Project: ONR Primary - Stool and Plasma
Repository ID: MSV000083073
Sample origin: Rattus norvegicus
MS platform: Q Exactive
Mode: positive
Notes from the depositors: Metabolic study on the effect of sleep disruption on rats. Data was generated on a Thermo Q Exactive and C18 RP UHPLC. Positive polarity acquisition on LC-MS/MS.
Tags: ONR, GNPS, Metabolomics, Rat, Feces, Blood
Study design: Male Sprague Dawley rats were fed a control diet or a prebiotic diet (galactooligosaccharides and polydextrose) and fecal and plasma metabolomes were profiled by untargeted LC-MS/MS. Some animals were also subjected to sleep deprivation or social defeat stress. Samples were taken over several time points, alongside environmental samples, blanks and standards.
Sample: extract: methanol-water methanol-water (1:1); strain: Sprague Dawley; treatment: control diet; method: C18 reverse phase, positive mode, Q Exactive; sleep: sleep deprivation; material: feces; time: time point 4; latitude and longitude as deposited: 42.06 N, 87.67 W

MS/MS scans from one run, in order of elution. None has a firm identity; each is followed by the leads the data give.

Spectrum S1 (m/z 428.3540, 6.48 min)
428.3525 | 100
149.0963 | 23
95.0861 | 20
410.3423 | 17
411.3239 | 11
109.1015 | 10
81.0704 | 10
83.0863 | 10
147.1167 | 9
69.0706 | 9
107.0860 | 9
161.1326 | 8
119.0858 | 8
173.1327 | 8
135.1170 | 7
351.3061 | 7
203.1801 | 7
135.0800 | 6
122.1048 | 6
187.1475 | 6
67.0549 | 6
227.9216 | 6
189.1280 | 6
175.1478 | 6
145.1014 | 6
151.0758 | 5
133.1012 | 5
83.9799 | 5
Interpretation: Best ion formula, uncertain: C28H46NO2+. A better scan would help confirm this.

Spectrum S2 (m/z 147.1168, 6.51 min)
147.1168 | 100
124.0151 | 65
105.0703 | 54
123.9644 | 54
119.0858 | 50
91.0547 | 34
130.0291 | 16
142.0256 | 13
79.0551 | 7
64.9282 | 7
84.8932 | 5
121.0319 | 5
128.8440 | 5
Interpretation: Mass differences fit C2H4 to 119.0858, C3H6 to 105.0703, C4H8 to 91.0547, C5H8 to 79.0551. Best ion formula, uncertain: C11H15+.

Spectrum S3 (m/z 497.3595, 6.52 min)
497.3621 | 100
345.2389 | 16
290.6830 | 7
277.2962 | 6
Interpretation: Best ion formula, uncertain: C30H50NaO4+. A better scan would help confirm this.

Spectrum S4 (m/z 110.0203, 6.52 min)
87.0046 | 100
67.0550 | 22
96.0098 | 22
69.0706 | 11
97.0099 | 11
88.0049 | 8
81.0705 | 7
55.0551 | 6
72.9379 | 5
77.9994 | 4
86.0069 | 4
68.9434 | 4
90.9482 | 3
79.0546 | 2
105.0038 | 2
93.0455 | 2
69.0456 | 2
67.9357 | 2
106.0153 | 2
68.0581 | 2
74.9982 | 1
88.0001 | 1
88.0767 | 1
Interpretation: No confident formula. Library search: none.

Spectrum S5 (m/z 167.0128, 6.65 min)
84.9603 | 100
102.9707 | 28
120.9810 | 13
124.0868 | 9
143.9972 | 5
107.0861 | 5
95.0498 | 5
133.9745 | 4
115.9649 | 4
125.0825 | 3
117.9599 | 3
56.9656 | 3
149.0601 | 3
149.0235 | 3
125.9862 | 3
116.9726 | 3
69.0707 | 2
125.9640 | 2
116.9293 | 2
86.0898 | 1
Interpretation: Likely inorganic or metal-containing ion.

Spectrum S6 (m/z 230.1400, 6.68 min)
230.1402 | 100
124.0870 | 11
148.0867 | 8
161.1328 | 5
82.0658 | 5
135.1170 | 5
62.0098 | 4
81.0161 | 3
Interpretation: Best ion formula, uncertain: C12H16N5+. A better scan would help confirm this.

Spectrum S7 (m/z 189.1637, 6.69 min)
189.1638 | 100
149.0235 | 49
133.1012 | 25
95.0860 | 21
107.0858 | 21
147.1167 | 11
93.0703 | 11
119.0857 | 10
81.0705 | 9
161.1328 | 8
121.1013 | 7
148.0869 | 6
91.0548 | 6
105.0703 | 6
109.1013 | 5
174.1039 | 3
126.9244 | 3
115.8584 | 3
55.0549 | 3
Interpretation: Mass differences fit C2H4 to 161.1328, C3H6 to 147.1167, C4H8 to 133.1012, C5H8 to 121.1013. Ion formula C14H21+; adduct and structure open.
Chance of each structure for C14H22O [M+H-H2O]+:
C=C(C)C1CCC2(C)CCC(O)C=C2C1: 0.09
CC1(O)CCC2C=CCC3C(C21)C3(C)C (in silico): 0.03
CC1=CC2(C=CC(C)O2)C(C(C)C)CC1: 0.03
none of these: 0.85

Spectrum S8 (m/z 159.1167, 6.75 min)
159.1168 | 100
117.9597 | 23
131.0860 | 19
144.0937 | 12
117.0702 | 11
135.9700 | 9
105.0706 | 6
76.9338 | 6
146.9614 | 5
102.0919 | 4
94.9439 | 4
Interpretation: Mass differences fit C2H4 to 131.0860, C3H6 to 117.0702. Ion formula C12H15+; adduct and structure open. A better scan would help confirm this.

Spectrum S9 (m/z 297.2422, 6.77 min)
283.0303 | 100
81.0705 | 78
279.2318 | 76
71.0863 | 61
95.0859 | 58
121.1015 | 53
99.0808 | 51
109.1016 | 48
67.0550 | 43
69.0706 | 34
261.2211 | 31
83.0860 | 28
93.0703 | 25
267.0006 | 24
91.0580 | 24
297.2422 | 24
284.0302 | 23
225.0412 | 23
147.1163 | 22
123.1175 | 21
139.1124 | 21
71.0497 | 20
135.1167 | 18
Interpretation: Mass differences fit H2O to 279.2318, 2 H2O to 261.2211. Ion formula C18H33O3+; adduct and structure open. A better scan would help confirm this.

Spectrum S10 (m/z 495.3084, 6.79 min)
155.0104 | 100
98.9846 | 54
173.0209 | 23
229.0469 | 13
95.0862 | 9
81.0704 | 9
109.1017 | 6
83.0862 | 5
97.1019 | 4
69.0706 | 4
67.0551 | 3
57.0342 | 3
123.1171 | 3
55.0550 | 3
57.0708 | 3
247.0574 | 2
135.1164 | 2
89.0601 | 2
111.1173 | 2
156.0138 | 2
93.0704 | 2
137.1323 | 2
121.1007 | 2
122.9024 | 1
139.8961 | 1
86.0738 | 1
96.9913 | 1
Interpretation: Ion C24H48O8P+, likely [M+H]+ of C24H47O8P; structure open. Class: Glycerophospholipids.

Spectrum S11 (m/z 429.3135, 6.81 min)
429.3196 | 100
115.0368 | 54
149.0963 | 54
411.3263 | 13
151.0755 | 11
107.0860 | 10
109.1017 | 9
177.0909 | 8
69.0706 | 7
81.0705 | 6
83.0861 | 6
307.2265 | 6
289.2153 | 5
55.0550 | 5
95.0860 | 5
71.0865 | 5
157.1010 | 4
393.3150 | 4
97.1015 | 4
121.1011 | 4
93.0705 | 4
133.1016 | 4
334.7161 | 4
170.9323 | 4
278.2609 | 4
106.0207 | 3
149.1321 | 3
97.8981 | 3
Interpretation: Small ions: 149.0963 C10H13O+, 109.1017 C8H13+, 107.0860 C8H11+. No confident formula. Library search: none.

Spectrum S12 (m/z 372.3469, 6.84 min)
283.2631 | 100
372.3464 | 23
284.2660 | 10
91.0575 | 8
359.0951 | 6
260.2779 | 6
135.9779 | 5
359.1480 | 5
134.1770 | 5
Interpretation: Ion formula C22H46NO3+; adduct and structure open. A better scan would help confirm this.

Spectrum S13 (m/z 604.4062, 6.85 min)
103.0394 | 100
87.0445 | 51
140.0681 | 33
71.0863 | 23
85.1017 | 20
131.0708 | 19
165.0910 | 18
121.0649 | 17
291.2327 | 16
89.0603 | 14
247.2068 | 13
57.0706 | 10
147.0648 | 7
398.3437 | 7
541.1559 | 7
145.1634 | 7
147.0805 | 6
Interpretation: Tentatively CCCCCCCCCc1ccc(OCCOCCOCCOCCOCCOCCOCCOCC(=O)O)cc1 (C31H54O10, [M+NH4]+). Class: Phenol ethers.
Chance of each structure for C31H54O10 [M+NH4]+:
CCCCCCCCCc1ccc(OCCOCCOCCOCCOCCOCCOCCOCC(=O)O)cc1: 0.50
CCC(C)CCC(CC)c1ccc(OCCOCCOCCOCCOCCOCCOCCOCC(=O)O)cc1: 0.07
none of these: 0.43

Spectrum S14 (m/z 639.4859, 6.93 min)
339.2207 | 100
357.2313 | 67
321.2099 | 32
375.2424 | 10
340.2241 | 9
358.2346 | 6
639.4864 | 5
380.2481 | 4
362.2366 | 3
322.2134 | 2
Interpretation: Ranked ion formulas (unconfirmed): C36H68N2O5P+ 0.09. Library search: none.

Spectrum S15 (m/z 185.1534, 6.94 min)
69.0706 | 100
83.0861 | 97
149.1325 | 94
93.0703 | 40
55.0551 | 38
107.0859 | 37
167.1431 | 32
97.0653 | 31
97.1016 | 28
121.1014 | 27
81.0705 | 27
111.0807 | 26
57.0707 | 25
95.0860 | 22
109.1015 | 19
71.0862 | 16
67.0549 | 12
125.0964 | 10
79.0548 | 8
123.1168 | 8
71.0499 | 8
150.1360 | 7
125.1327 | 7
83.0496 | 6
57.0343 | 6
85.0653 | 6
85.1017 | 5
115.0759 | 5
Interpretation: Mass differences fit H2O to 167.1431, 2 H2O to 149.1325. [M+H]+ of C11H20O2; probably delta-Undecalactone, CCCCCCC1CCCC(=O)O1 or a near isomer.
Chance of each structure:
delta-Undecalactone, CCCCCCC1CCCC(=O)O1 as [M+H]+: 0.31
11-hydroxyundecanoic acid, O=C(O)CCCCCCCCCCO as [M+H-H2O]+: 0.06
CCCCCCC1(C)CCC(=O)O1 as [M+H]+: 0.04
none of these: 0.59

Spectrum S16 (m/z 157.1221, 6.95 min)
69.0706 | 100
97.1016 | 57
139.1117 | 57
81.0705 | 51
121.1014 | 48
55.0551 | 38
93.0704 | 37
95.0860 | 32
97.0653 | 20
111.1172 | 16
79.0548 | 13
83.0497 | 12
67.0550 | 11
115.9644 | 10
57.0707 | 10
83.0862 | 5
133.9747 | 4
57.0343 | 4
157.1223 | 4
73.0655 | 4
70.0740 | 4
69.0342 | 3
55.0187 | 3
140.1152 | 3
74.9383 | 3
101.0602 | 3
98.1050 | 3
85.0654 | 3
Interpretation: Mass differences fit H2O to 139.1117, 2 H2O to 121.1014, CH2O2 to 111.1172, C2H4O2 to 97.1016. Tentatively Delta-nonalactone, CCCCC1CCCC(=O)O1 or a related isomer (C9H16O2, [M+H]+). Class: Lactones.
Chance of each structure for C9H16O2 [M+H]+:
Delta-nonalactone, CCCCC1CCCC(=O)O1: 0.28
-Nonanolactone, CCCCCC1CCC(=O)O1: 0.14
3-Methyl-4-octanolide, CCCCC1OC(=O)CC1C: 0.05
4-Hydroxynonenal, CCCCCC(O)C=CC=O: 0.03
none of these: 0.50

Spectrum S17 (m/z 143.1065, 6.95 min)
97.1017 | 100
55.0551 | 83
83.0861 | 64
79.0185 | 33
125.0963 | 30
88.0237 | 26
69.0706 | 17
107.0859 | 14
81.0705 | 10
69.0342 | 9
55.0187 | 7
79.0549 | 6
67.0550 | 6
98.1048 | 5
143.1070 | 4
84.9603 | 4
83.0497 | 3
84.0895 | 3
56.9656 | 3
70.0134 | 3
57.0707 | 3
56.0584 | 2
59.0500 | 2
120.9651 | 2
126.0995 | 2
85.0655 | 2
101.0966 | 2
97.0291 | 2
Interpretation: Mass differences fit H2O to 125.0963, 2 H2O to 107.0859, CH2O2 to 97.1017, C2H4O2 to 83.0861. Ion C8H15O2+, likely [M+H]+ of C8H14O2; structure open.

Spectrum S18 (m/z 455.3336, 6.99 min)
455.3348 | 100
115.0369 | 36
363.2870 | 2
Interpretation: Ion C24H48NaO6+, likely [M+Na]+ of C24H48O6; structure open.

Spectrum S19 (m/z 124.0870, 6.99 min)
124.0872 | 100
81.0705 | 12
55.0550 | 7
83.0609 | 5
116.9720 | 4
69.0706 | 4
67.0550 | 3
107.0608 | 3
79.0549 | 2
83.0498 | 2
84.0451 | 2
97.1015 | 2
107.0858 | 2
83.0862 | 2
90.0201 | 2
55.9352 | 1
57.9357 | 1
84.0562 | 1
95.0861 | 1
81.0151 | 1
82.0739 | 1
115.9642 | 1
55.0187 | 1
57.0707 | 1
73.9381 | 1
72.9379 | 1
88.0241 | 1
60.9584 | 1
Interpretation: Mass differences fit NH3 to 107.0608. Ion formula C6H10N3+; adduct and structure open.
